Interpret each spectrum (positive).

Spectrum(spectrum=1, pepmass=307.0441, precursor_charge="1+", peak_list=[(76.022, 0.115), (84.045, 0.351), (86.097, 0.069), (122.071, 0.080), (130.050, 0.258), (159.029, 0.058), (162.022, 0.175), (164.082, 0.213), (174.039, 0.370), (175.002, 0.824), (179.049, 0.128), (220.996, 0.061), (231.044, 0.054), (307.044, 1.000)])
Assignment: Likely Inosine, O=c1nc[nH]c2c1ncn2C1OC(CO)C(O)C1O (C10H12N4O5, [M+K]+). Another ion of the same compound would help confirm this. (p = 0.75). Elutes at 0.4 min.
Peaks: 84.045 = C4H6NO+; 122.071 = C6H8N3+; 130.050 = C5H8NO3+; 164.082 = C8H10N3O+; 174.039 = C4H6N4O4+•; 175.002 = C5H4KN4O+; 220.996 = C7H6KN2O4+ loss of C3H6N2O; 307.044 = C10H12KN4O5+ (precursor)

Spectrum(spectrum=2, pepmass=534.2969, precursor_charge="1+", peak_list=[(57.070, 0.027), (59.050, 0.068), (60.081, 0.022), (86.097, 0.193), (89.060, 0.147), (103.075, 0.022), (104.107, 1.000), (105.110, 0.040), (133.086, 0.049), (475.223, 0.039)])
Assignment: Likely the lipid LPC 16:0 (C24H50NO7P, [M+K]+). (p = 0.75). Elutes at 5.1 min.
Peaks: 59.050 = C3H7O+; 86.097 = C5H12N+; 104.107 = C5H14NO+

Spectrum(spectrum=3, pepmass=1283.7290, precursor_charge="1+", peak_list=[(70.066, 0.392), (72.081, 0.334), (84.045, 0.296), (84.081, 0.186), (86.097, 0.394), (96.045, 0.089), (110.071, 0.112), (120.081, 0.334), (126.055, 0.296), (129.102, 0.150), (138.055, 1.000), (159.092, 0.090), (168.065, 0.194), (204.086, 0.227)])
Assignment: By mass alone: 168.065 C8H10NO3+, 159.092 C10H11N2+, 138.055 C7H8NO2+, 129.102 C6H13N2O+, 126.055 C6H8NO2+, 120.081 C8H10N+, 110.071 C5H8N3+, 96.045 C5H6NO+, 86.097 C5H12N+, 84.081 C5H10N+, 84.045 C4H6NO+, 72.081 C4H10N+, 70.066 C4H8N+. Often a marker: 120.081 (phenylalanine immonium), 86.097 (leucine or isoleucine immonium), 84.081 (lysine or pipecolate immonium); isomers are possible. No formula scored well. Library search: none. Elutes at 4.1 min.

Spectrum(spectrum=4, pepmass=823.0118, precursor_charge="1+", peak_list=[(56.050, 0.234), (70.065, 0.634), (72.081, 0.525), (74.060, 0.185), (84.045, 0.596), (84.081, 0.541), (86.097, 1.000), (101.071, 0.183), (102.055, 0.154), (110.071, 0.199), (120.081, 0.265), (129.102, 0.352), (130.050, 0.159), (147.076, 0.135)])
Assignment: By mass alone: 147.076 C5H11N2O3+, 130.050 C5H8NO3+, 129.102 C6H13N2O+, 120.081 C8H10N+, 110.071 C5H8N3+, 102.055 C4H8NO2+, 101.071 C4H9N2O+, 86.097 C5H12N+, 84.081 C5H10N+, 84.045 C4H6NO+, 74.060 C3H8NO+, 72.081 C4H10N+, 70.065 C4H8N+, 56.050 C3H6N+. Often a marker: 120.081 (phenylalanine immonium), 110.071 (histidine immonium), 86.097 (leucine or isoleucine immonium); isomers are possible. No formula scored well. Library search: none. Elutes at 4.3 min.

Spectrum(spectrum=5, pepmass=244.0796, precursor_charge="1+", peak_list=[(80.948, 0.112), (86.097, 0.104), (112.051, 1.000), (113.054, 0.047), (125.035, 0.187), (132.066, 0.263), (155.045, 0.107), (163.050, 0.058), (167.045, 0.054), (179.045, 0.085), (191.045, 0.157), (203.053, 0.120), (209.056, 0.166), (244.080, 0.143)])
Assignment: Ion formula C8H15NNaO6+; adduct and structure open. This scan alone may not settle the call. Elutes at 0.3 min.

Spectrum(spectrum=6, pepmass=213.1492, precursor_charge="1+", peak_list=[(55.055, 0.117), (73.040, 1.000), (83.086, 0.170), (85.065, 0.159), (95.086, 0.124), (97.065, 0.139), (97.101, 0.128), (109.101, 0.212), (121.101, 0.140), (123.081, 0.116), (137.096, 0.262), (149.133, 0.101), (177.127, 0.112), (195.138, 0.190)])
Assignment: Likely formula C12H20O3 ([M+H]+, ion C12H21O3+). (p = 0.93). Elutes at 3.4 min.
Peaks: 55.055 = C4H7+; 83.086 = C6H11+; 85.065 = C5H9O+; 95.086 = C7H11+; 97.065 = C6H9O+; 97.101 = C7H13+; 109.101 = C8H13+; 121.101 = C9H13+ loss of C3H8O3; 123.081 = C8H11O+ loss of C4H10O2; 137.096 = C9H13O+ loss of C3H8O2; 149.133 = C11H17+ loss of CH2O2 + H2O; 177.127 = C12H17O+ loss of 2 H2O; 195.138 = C12H19O2+ loss of H2O

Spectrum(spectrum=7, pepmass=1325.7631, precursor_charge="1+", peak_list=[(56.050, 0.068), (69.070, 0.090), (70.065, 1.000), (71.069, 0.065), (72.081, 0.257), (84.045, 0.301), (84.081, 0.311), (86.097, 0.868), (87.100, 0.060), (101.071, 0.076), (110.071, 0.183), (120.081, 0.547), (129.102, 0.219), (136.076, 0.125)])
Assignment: By mass alone: 136.076 C8H10NO+, 129.102 C6H13N2O+, 120.081 C8H10N+, 110.071 C5H8N3+, 101.071 C4H9N2O+, 86.097 C5H12N+, 84.081 C5H10N+, 84.045 C4H6NO+, 72.081 C4H10N+, 70.065 C4H8N+, 69.070 C5H9+. Often a marker: 120.081 (phenylalanine immonium), 110.071 (histidine immonium), 86.097 (leucine or isoleucine immonium); isomers are possible. No formula scored well. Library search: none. Elutes at 3.6 min.

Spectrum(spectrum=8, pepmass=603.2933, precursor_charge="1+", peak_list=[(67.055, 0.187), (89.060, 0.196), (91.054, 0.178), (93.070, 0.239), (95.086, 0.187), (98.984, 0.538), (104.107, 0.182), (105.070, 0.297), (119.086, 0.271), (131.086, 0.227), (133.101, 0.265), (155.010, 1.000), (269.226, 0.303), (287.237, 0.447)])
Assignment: By mass alone: 133.101 C10H13+, 131.086 C10H11+, 119.086 C9H11+, 105.070 C8H9+, 104.107 C5H14NO+, 95.086 C7H11+, 93.070 C7H9+, 91.054 C7H7+, 89.060 C4H9O2+, 67.055 C5H7+. Often a marker: 104.107 (choline), 91.054 (benzyl or tropylium), 89.060 (polyethylene glycol unit); isomers are possible. No formula scored well. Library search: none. Elutes at 5.1 min.

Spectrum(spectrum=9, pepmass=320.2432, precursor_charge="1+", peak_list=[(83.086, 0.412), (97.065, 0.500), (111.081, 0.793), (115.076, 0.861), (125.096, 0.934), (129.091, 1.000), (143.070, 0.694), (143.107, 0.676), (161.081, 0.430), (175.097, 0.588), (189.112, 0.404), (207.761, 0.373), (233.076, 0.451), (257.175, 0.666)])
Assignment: Ion formula probably C16H34NO5+. (p = 0.70). Elutes at 3.7 min.
Peaks: 83.086 = C6H11+; 97.065 = C6H9O+; 111.081 = C7H11O+; 115.076 = C6H11O2+; 125.096 = C8H13O+; 129.091 = C7H13O2+; 143.070 = C7H11O3+; 143.107 = C8H15O2+; 161.081 = C7H13O4+; 175.097 = C8H15O4+; 189.112 = C9H17O4+; 257.175 = C14H25O4+ loss of C2H9NO

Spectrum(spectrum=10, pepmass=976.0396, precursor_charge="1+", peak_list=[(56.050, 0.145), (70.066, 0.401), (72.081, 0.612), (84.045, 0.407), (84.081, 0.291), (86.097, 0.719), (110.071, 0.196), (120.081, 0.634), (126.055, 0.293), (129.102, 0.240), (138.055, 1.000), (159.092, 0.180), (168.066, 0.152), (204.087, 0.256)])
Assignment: By mass alone: 168.066 C8H10NO3+, 159.092 C10H11N2+, 138.055 C7H8NO2+, 129.102 C6H13N2O+, 126.055 C6H8NO2+, 120.081 C8H10N+, 110.071 C5H8N3+, 86.097 C5H12N+, 84.081 C5H10N+, 84.045 C4H6NO+, 72.081 C4H10N+, 70.066 C4H8N+, 56.050 C3H6N+. Often a marker: 159.092 (tryptophan immonium), 120.081 (phenylalanine immonium), 110.071 (histidine immonium); isomers are possible. No formula scored well. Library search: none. Elutes at 4.0 min.

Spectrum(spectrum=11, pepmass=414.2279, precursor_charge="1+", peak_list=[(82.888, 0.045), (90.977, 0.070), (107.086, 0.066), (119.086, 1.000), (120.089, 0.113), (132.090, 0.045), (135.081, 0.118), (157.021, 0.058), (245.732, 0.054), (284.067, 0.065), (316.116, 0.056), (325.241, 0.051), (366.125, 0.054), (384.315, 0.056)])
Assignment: Likely formula C24H28O5 ([M+NH4]+, ion C24H32NO5+). (p = 0.82). Elutes at 5.5 min.
Peaks: 107.086 = C8H11+; 119.086 = C9H11+; 135.081 = C9H11O+

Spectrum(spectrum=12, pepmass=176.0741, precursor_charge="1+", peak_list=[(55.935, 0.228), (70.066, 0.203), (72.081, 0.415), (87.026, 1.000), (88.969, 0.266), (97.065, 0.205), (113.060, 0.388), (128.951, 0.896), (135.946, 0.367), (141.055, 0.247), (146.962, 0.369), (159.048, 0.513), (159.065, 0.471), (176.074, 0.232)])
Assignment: Likely formula C7H13NO2S ([M+H]+, ion C7H14NO2S+). Some main peaks are unassigned, so the spectrum may be mixed. Elutes at 0.6 min.

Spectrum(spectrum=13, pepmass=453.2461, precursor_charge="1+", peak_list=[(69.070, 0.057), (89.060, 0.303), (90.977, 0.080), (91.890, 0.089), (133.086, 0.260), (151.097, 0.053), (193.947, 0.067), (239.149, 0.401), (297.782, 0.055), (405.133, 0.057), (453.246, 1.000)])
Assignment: Likely formula C22H38O8 ([M+Na]+, ion C22H38NaO8+). Another ion of the same compound would help confirm this. (p = 0.70). Elutes at 4.6 min.
Peaks: 69.070 = C5H9+; 89.060 = C4H9O2+; 133.086 = C6H13O3+; 151.097 = C6H15O4+; 239.149 = C10H23O6+; 453.246 = C22H38NaO8+ (precursor)

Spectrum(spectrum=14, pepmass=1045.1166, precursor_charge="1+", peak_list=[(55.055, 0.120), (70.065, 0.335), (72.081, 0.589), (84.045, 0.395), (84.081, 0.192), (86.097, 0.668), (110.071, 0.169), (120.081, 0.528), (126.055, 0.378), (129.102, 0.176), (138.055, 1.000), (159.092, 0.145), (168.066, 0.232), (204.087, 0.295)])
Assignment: By mass alone: 168.066 C8H10NO3+, 159.092 C10H11N2+, 138.055 C7H8NO2+, 129.102 C6H13N2O+, 126.055 C6H8NO2+, 120.081 C8H10N+, 110.071 C5H8N3+, 86.097 C5H12N+, 84.081 C5H10N+, 84.045 C4H6NO+, 72.081 C4H10N+, 70.065 C4H8N+. Often a marker: 120.081 (phenylalanine immonium), 110.071 (histidine immonium), 86.097 (leucine or isoleucine immonium); isomers are possible. No formula scored well. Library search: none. Elutes at 4.1 min.

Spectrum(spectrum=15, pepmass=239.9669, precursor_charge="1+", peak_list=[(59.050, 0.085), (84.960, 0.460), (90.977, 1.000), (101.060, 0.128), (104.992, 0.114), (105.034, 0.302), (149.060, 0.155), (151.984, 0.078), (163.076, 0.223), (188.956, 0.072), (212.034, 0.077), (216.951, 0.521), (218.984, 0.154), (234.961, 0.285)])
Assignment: Reads as inorganic or metal-containing ion. (p = 0.80). Elutes at 0.2 min.

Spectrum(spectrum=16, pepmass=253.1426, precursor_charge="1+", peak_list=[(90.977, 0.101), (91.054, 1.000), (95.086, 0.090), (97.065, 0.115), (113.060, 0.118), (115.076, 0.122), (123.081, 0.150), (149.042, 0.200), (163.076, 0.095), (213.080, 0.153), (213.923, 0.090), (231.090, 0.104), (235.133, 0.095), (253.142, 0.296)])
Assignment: By mass alone: 123.081 C8H11O+, 115.076 C6H11O2+, 113.060 C6H9O2+, 97.065 C6H9O+, 95.086 C7H11+, 91.054 C7H7+. Often a marker: 91.054 (benzyl or tropylium); isomers are possible. No formula scored well. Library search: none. Elutes at 3.1 min.

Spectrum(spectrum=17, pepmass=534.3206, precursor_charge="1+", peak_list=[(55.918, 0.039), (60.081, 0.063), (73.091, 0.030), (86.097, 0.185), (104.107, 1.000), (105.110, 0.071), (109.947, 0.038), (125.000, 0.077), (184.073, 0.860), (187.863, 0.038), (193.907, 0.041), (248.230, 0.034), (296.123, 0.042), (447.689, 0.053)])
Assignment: Likely the lipid PC 18:2 (C26H48NO8P, [M+H]+). (p = 0.87). Elutes at 4.4 min.
Peaks: 60.081 = C3H10N+; 86.097 = C5H12N+; 104.107 = C5H14NO+; 125.000 = C2H6O4P+; 184.073 = C5H15NO4P+

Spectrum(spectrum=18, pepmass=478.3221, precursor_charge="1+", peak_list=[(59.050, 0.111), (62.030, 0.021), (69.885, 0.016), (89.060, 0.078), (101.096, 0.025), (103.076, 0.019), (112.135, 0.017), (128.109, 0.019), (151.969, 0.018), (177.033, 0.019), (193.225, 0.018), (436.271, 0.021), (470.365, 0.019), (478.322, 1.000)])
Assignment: By mass alone: 103.076 C5H11O2+, 101.096 C6H13O+, 89.060 C4H9O2+, 59.050 C3H7O+. Often a marker: 89.060 (polyethylene glycol unit); isomers are possible. No formula scored well. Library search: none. Elutes at 5.4 min.

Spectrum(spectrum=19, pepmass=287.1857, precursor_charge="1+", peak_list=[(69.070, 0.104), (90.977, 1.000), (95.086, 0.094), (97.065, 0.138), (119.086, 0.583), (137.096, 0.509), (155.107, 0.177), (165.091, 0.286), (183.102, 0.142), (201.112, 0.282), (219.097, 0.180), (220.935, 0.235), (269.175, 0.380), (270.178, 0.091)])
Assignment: Likely formula C15H26O5 ([M+H]+, ion C15H27O5+). (p = 0.76). Elutes at 3.1 min.
Peaks: 69.070 = C5H9+; 95.086 = C7H11+; 97.065 = C6H9O+; 119.086 = C9H11+; 137.096 = C9H13O+; 155.107 = C9H15O2+; 183.102 = C10H15O3+; 201.112 = C10H17O4+ loss of C5H10O; 269.175 = C15H25O4+ loss of H2O

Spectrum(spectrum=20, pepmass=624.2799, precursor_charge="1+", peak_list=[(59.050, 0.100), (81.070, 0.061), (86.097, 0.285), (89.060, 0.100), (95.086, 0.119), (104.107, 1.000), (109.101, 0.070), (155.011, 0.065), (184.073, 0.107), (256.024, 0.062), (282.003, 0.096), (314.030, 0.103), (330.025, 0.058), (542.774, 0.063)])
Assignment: By mass alone: 109.101 C8H13+, 104.107 C5H14NO+, 95.086 C7H11+, 89.060 C4H9O2+, 86.097 C5H12N+, 81.070 C6H9+, 59.050 C3H7O+. Often a marker: 104.107 (choline); isomers are possible. Formula candidates: C34H42NO10+ 0.15; C27H47NO13P+ 0.08. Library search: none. Elutes at 5.2 min.

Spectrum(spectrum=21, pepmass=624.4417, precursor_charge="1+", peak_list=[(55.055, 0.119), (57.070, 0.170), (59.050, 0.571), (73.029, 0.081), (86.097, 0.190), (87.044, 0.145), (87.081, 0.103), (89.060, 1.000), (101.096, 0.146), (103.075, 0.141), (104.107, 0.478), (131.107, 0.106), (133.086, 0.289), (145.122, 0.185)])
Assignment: By mass alone: 145.122 C8H17O2+, 133.086 C6H13O3+, 131.107 C7H15O2+, 104.107 C5H14NO+, 103.075 C5H11O2+, 101.096 C6H13O+, 89.060 C4H9O2+, 87.081 C5H11O+, 87.044 C4H7O2+, 86.097 C5H12N+, 73.029 C3H5O2+, 57.070 C4H9+. Often a marker: 133.086 (polyethylene glycol unit), 104.107 (choline), 89.060 (polyethylene glycol unit); isomers are possible. No formula scored well. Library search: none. Elutes at 4.9 min.

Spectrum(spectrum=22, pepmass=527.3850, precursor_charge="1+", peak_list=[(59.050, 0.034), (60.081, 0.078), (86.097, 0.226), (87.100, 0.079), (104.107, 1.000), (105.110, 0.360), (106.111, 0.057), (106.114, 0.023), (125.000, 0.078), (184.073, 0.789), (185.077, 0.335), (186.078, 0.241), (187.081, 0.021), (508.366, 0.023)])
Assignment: By mass alone: 104.107 C5H14NO+, 86.097 C5H12N+, 60.081 C3H10N+. Often a marker: 104.107 (choline); isomers are possible. No formula scored well. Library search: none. Elutes at 5.6 min.

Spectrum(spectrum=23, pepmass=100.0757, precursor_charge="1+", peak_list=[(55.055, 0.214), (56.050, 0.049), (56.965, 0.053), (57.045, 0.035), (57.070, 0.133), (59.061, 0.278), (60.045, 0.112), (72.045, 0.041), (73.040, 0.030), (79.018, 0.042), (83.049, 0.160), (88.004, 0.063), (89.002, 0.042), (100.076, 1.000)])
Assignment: Likely formula C5H9NO ([M+H]+, ion C5H10NO+). (p = 0.76). Elutes at 3.1 min.
Peaks: 55.055 = C4H7+ loss of CH3NO; 56.050 = C3H6N+ loss of C2H4O; 57.070 = C4H9+ loss of HNCO; 60.045 = C2H6NO+ loss of C3H4; 72.045 = C3H6NO+ loss of C2H4; 83.049 = C5H7O+ loss of NH3; 100.076 = C5H10NO+ (precursor)
Chance of each structure for C5H9NO [M+H]+: 2-methylbut-2-enamide, CC=C(C)C(N)=O 0.17; none of these 0.83

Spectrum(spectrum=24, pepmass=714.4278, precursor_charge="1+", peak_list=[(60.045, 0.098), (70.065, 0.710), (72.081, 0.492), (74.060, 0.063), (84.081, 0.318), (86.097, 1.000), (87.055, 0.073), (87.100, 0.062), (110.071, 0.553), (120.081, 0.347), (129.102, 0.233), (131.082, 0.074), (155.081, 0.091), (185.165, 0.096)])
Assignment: By mass alone: 155.081 C7H11N2O2+, 131.082 C5H11N2O2+, 129.102 C6H13N2O+, 120.081 C8H10N+, 110.071 C5H8N3+, 87.055 C3H7N2O+, 86.097 C5H12N+, 84.081 C5H10N+, 74.060 C3H8NO+, 72.081 C4H10N+, 70.065 C4H8N+, 60.045 C2H6NO+. Often a marker: 120.081 (phenylalanine immonium), 110.071 (histidine immonium), 86.097 (leucine or isoleucine immonium); isomers are possible. No formula scored well. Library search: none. Elutes at 3.8 min.

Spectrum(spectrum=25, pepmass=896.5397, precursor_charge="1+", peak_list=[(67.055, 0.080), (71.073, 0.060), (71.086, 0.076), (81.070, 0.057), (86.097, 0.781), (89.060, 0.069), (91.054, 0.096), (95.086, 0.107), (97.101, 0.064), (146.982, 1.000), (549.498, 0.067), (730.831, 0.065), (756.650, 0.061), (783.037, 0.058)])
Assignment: By mass alone: 97.101 C7H13+, 95.086 C7H11+, 91.054 C7H7+, 89.060 C4H9O2+, 86.097 C5H12N+, 81.070 C6H9+, 71.086 C5H11+, 67.055 C5H7+. Often a marker: 86.097 (leucine or isoleucine immonium); isomers are possible. No formula scored well. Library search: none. Elutes at 6.2 min.

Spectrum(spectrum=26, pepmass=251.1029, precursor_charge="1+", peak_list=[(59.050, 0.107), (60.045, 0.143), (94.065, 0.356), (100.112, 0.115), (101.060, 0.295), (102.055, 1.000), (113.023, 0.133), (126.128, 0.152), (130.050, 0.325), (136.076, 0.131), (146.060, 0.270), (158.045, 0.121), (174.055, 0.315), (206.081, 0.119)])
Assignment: [M+H]+ of C12H14N2O4; a weak lead is methyl 4-(2-aminophenyl)-2-formamido-4-oxobutanoate, COC(=O)C(CC(=O)c1ccccc1N)NC=O or something close to it. (p = 0.51). Elutes at 2.8 min.
Peaks: 59.050 = C3H7O+; 60.045 = C2H6NO+; 94.065 = C6H8N+; 101.060 = C5H9O2+; 102.055 = C4H8NO2+; 113.023 = C5H5O3+; 130.050 = C5H8NO3+; 136.076 = C8H10NO+; 146.060 = C9H8NO+; 158.045 = C6H8NO4+ loss of C6H7N; 174.055 = C10H8NO2+ loss of C2H7NO2; 206.081 = C11H12NO3+ loss of CH3NO
Chance of each structure for C12H14N2O4 [M+H]+: methyl 4-(2-aminophenyl)-2-formamido-4-oxobutanoate, COC(=O)C(CC(=O)c1ccccc1N)NC=O 0.34; none of these 0.66

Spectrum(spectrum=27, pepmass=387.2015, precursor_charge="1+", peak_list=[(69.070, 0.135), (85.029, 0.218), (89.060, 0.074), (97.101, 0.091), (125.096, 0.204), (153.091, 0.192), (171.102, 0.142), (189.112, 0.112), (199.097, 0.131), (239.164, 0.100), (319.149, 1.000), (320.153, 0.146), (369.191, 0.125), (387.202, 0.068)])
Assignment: Ion formula probably C19H31O8+. Another ion of the same compound would help confirm this. (p = 0.66). Elutes at 3.7 min.
Peaks: 69.070 = C5H9+; 85.029 = C4H5O2+; 89.060 = C4H9O2+; 97.101 = C7H13+; 125.096 = C8H13O+; 153.091 = C9H13O2+; 171.102 = C9H15O3+; 189.112 = C9H17O4+; 199.097 = C10H15O4+; 239.164 = C14H23O3+; 369.191 = C19H29O7+ loss of H2O; 387.202 = C19H31O8+ (precursor)

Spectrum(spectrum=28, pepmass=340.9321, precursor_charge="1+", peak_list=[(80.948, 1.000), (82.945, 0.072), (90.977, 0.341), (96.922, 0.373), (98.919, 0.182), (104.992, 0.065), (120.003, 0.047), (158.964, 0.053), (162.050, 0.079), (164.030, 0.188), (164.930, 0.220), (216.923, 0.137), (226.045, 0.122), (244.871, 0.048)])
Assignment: Reads as inorganic or metal-containing ion. (p = 0.80). Elutes at 0.2 min.

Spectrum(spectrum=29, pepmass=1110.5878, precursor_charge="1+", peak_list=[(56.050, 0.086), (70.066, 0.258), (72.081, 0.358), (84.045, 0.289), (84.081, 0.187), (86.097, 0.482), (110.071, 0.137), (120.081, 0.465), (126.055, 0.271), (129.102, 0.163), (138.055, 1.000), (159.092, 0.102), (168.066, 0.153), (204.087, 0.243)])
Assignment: By mass alone: 168.066 C8H10NO3+, 159.092 C10H11N2+, 138.055 C7H8NO2+, 129.102 C6H13N2O+, 126.055 C6H8NO2+, 120.081 C8H10N+, 110.071 C5H8N3+, 86.097 C5H12N+, 84.081 C5H10N+, 84.045 C4H6NO+, 72.081 C4H10N+, 70.066 C4H8N+, 56.050 C3H6N+. Often a marker: 120.081 (phenylalanine immonium), 86.097 (leucine or isoleucine immonium), 84.081 (lysine or pipecolate immonium); isomers are possible. No formula scored well. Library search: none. Elutes at 4.0 min.

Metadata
Organism: Mus musculus
Mass spectrometer: Q Exactive
Method: C18 positive mode DDA Q Exactive
Material: serum
Title: Maternal Infant Mouse Antibiotics
